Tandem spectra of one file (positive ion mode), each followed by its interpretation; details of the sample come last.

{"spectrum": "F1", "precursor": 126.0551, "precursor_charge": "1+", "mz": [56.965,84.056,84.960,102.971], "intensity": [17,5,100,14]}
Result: Composition C6H8NO2+; not identified further. Much of the strong signal is not assigned to this ion. RT 1.7 min.

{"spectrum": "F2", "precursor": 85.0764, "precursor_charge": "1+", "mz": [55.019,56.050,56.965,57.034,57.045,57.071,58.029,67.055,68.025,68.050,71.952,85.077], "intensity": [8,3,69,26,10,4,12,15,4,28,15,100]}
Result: Best ion formula, uncertain: C4H9N2+. RT 1.6 min.

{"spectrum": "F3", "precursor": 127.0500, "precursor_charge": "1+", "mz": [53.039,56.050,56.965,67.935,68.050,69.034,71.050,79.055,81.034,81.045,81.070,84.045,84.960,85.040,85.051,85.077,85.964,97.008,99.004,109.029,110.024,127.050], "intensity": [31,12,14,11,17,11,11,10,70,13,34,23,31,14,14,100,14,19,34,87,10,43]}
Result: C5H7N2O2+; most likely C5H6N2O2 as [M+H]+. No structure assigned. RT 1.5 min.

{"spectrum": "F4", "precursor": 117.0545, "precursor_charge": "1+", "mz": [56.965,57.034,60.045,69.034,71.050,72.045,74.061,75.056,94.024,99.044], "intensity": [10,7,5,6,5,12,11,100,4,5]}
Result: Best ion formula, uncertain: C5H9O3+. Much of the strong signal is not assigned to this ion. RT 1.6 min.

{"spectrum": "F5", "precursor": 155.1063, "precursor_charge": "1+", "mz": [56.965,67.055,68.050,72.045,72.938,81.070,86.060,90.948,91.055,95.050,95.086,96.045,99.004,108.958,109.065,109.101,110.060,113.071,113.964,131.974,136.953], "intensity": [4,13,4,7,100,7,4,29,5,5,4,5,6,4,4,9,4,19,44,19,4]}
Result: C9H15O2+; most likely C9H14O2 as [M+H]+. No structure assigned. Much of the strong signal is not assigned to this ion. RT 1.8 min.

{"spectrum": "F6", "precursor": 152.0815, "precursor_charge": "1+", "mz": [56.050,56.965,60.045,66.034,68.050,69.984,83.061,86.993,87.994,93.045,94.029,100.025,101.026,105.004,106.004,110.072,111.056,112.063,119.036,124.087,129.020,152.082], "intensity": [14,12,21,13,20,14,100,12,29,21,17,12,44,15,35,70,43,15,14,27,41,63], "assignment": ["C3H6N+","","C2H6NO+","C4H4N+","C4H6N+","","C4H7N2+","","","C5H5N2+","C5H4NO+","","","","","C5H8N3+","C5H7N2O+","","","C6H10N3+","","C7H10N3O+ precursor"]}
Result: Best ion formula, uncertain: C7H10N3O+. Estimated probability 0.56. RT 1.6 min.

{"spectrum": "F7", "precursor": 136.0866, "precursor_charge": "1+", "mz": [54.034,55.935,56.965,67.030,68.050,72.938,81.045,90.948,91.055,93.045,93.058,94.040,94.048,95.049,95.061,96.069,108.056,108.081,109.011,109.040,109.076,136.087], "intensity": [9,9,6,11,12,16,14,7,43,11,16,7,6,12,22,24,34,7,9,7,27,100], "assignment": ["C3H4N+","","","C3H3N2+","C4H6N+","","C4H5N2+","","","C5H5N2+","C6H7N+•","C4H4N3+","","","C5H7N2+","","C5H6N3+","","","","C6H9N2+","C7H10N3+ precursor"]}
Result: Composition C7H10N3+; not identified further. Estimated probability 0.99. RT 1.0 min.

{"spectrum": "F8", "precursor": 166.0971, "precursor_charge": "1+", "mz": [56.965,60.045,67.055,80.050,82.066,83.061,83.930,84.960,88.953,97.076,106.964,107.061,120.056,121.076,124.051,124.087,125.071,138.034,138.066,142.967,148.018,166.097], "intensity": [8,10,7,12,8,17,17,9,53,19,12,9,13,9,13,100,7,13,10,26,8,38], "assignment": ["","C2H6NO+","C5H7+","C5H6N+","C5H8N+","C4H7N2+","","","","C5H9N2+","","C6H7N2+","C6H6N3+","C7H9N2+","C5H6N3O+","C6H10N3+","C6H9N2O+","","C6H8N3O+","","","C8H12N3O+ precursor"]}
Result: C8H12N3O+; most likely C8H11N3O as [M+H]+. No structure assigned. Estimated probability 0.73. RT 1.3 min.

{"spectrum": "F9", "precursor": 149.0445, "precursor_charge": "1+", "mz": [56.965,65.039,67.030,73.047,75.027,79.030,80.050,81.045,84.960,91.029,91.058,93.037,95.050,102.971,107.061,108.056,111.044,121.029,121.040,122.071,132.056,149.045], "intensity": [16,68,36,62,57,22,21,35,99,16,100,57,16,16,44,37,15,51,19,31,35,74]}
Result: Possibly a dimer of the ion at 75.027. Small ions: 111.044 C6H7O2+, 95.050 C6H7O+, 91.029 C5H3N2+, 81.045 C4H5N2+, 80.050 C5H6N+, 79.030 C4H3N2+, 67.030 C3H3N2+, 65.039 C5H5+. RT 1.1 min.

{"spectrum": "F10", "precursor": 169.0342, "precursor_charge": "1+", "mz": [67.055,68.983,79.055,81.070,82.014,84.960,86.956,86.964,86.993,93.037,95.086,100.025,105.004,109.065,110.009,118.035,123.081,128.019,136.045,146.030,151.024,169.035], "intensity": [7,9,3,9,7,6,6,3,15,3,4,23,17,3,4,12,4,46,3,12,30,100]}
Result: Mass differences fit H2O to 151.024. Small ions: 81.070 C6H9+, 79.055 C6H7+, 67.055 C5H7+. RT 1.7 min.

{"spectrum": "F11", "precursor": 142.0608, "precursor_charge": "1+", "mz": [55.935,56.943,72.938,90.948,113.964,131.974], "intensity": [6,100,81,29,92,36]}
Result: Likely inorganic or metal-containing ion. Estimated probability 0.80. RT 1.2 min.

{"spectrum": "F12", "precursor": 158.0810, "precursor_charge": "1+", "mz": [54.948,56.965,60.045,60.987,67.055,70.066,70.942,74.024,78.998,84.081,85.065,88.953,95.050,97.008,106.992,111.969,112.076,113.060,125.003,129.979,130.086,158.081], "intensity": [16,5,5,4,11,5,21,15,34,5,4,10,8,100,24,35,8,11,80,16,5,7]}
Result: Best ion formula, uncertain: C7H12NO3+. This spectrum alone may not be enough to confirm it. Much of the strong signal is not assigned to this ion. RT 1.8 min.

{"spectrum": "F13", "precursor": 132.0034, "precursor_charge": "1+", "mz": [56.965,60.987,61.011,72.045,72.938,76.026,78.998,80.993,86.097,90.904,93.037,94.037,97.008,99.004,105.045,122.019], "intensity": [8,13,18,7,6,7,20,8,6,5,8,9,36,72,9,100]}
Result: Unknown. RT 1.8 min.

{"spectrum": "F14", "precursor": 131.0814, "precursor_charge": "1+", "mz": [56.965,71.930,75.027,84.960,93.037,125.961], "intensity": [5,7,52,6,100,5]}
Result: Best ion formula, uncertain: C5H11N2O2+. This ion alone may not settle the call. Much of the strong signal is not assigned to this ion. RT 1.5 min.

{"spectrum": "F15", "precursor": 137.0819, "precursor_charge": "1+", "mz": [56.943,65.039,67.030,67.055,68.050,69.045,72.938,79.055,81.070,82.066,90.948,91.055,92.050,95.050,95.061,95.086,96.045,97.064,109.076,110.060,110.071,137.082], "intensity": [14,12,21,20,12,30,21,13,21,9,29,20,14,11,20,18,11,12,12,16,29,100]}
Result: Composition C6H9N4+; not identified further. RT 1.6 min.

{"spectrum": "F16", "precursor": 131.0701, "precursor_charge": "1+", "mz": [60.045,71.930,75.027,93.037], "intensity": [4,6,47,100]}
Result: Best ion formula, uncertain: C6H11O3+. Much of the strong signal is not assigned to this ion. RT 1.5 min.

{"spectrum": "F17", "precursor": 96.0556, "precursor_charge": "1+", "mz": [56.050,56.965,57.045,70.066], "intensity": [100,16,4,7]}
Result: Formula candidates: C4H6N3+ (score 0.34, explains 54%). RT 1.3 min.

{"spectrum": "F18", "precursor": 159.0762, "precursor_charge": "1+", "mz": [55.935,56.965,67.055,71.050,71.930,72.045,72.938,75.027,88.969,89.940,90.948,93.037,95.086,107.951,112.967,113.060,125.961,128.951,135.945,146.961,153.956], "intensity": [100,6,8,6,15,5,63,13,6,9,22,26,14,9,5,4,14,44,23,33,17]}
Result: Composition C6H11N2O3+; not identified further. This ion alone may not settle the call. Much of the strong signal is not assigned to this ion. RT 1.6 min.

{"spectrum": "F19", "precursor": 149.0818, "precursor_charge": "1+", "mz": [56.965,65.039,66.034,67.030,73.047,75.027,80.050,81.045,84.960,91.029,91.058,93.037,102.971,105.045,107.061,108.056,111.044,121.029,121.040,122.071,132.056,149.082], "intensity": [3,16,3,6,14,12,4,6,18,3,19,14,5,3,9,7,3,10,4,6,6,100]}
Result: Composition C7H9N4+; not identified further. RT 1.8 min.

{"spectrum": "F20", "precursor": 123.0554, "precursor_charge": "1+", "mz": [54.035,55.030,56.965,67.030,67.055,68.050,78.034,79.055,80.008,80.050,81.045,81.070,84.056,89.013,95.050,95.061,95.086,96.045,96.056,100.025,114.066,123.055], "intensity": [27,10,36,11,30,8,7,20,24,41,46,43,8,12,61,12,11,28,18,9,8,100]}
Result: Best ion formula, uncertain: C6H7N2O+. RT 1.3 min.

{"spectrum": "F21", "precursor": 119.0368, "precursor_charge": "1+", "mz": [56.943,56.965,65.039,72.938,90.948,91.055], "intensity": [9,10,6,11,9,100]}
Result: Small ions: 65.039 C5H5+. RT 1.2 min.

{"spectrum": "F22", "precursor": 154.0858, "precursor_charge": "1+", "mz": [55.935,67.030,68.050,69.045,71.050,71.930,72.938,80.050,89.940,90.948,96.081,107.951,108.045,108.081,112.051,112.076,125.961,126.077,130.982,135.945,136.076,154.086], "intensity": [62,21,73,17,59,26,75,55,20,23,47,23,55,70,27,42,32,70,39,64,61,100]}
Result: C8H12NO2+; most likely C8H11NO2 as [M+H]+. No structure assigned. RT 1.7 min.

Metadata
Organism: Arabidopsis thaliana
Acquired on: Q Exactive
Study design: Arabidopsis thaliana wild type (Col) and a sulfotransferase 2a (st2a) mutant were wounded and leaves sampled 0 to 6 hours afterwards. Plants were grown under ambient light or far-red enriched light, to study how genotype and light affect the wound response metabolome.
This injection: genotype: wild type (Col); method: C18 reverse phase, positive ESI, Q Exactive; treatment: wounding; material: leaves; time: 0 h after wounding; setting: ambient light; extract: methanol-water (1:1)
Data set: Athaliana WT mutant 0-6h positive mode
